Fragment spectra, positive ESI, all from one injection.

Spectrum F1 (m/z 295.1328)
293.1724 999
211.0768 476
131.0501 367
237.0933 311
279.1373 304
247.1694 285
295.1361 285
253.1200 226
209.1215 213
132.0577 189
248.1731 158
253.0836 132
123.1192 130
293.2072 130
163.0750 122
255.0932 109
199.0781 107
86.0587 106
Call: Best ion formula, uncertain: C19H19O3+. This scan alone may not settle the call. It comes off at 3.7 min.

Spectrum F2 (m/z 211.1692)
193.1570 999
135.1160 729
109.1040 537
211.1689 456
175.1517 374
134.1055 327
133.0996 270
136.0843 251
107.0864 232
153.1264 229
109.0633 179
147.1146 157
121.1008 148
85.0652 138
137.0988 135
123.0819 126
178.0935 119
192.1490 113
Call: Ion formula C13H23O2+; adduct and structure open. It comes off at 3.4 min.

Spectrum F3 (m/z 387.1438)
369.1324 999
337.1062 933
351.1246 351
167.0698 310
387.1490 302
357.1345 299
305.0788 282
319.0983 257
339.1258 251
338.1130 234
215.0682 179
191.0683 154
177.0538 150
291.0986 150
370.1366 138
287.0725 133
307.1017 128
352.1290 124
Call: Best ion formula, uncertain: C21H23O7+. This scan alone may not settle the call. Estimated probability 0.81. It comes off at 3.5 min.
Peak assignments: m/z 369.1324 C21H21O6+ loss of H2O; m/z 338.1130 C20H18O5+•; m/z 337.1062 C20H17O5+ loss of CH6O2; m/z 177.0538 C10H9O3+; m/z 167.0698 C9H11O3+

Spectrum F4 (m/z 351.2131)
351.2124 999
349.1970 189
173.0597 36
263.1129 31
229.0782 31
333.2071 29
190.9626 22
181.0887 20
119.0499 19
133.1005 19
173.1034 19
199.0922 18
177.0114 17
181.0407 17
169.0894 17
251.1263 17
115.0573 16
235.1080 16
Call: Best ion formula, uncertain: C18H32NaO5+. This scan alone may not settle the call. It comes off at 3.5 min.

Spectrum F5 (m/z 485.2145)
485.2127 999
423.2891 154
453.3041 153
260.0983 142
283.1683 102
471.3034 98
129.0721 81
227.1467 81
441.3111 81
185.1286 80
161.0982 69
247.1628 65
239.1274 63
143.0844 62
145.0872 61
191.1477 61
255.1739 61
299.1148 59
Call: Best ion formula, uncertain: C25H34NaO8+. This scan alone may not settle the call. It comes off at 3.6 min.

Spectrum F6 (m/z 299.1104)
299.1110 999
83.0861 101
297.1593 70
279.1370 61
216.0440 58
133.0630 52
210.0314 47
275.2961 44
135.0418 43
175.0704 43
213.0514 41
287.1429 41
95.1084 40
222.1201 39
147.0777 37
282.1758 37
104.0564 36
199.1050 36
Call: Best ion formula, uncertain: C12H20NaO7+. This scan alone may not settle the call. It comes off at 3.6 min.

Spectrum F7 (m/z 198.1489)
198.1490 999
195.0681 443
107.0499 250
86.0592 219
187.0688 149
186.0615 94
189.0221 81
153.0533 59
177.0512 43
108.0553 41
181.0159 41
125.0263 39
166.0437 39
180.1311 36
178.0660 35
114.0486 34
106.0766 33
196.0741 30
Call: Best ion formula, uncertain: C11H20NO2+. It comes off at 3.5 min.

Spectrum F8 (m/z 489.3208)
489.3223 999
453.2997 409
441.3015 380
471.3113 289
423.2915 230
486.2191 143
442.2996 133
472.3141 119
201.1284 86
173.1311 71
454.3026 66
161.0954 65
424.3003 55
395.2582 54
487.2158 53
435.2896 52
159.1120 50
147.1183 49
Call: Ion formula C29H45O6+; adduct and structure open. It comes off at 3.6 min.

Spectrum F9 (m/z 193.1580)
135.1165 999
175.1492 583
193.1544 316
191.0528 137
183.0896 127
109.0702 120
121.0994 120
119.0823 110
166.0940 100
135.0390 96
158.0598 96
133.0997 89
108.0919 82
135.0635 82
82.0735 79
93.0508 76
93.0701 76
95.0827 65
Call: Ion formula C13H21O+; adduct and structure open. This scan alone may not settle the call. It comes off at 3.7 min.

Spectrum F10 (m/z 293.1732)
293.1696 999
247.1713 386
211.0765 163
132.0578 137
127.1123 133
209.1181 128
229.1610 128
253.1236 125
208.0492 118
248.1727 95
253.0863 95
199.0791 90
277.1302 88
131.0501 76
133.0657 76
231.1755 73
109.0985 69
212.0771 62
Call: Unassigned. It comes off at 3.7 min.

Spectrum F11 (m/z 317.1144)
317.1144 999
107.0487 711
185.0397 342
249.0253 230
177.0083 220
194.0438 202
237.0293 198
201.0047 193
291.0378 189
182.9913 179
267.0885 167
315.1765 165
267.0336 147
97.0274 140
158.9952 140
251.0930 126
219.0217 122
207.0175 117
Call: Reads as calcium adduct ion (CaC12H23NO6+). Estimated probability 0.54. It comes off at 3.4 min.

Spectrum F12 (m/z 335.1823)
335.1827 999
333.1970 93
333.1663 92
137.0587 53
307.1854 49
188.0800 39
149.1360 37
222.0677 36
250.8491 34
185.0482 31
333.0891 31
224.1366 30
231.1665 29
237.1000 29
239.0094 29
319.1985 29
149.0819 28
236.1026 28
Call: Best ion formula, uncertain: C17H28NaO5+. This scan alone may not settle the call. It comes off at 3.7 min.

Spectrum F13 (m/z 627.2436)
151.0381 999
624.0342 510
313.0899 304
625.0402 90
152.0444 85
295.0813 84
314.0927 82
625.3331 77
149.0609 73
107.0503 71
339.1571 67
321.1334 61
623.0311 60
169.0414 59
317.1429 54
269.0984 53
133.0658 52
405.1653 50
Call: Best ion formula, uncertain: C33H39O12+. Estimated probability 0.83. It comes off at 3.6 min.
Peak assignments: m/z 339.1571 C21H23O4+; m/z 321.1334 C17H21O6+; m/z 317.1429 C11H25O10+; m/z 313.0899 C14H17O8+; m/z 295.0813 C14H15O7+; m/z 151.0381 C8H7O3+

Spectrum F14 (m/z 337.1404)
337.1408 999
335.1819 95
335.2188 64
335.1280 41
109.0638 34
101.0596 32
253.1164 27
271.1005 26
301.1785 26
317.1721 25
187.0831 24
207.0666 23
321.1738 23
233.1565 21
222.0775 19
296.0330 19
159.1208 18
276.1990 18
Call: Ion formula C19H22NaO4+; adduct and structure open. This ion alone may not settle the call. It comes off at 3.5 min.

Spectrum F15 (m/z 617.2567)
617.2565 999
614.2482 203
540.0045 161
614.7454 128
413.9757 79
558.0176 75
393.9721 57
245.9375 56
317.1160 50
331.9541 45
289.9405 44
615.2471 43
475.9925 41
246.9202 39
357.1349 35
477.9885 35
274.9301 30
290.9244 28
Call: Best ion formula, uncertain: C30H42NaO12+. This scan alone may not settle the call. It comes off at 3.4 min.
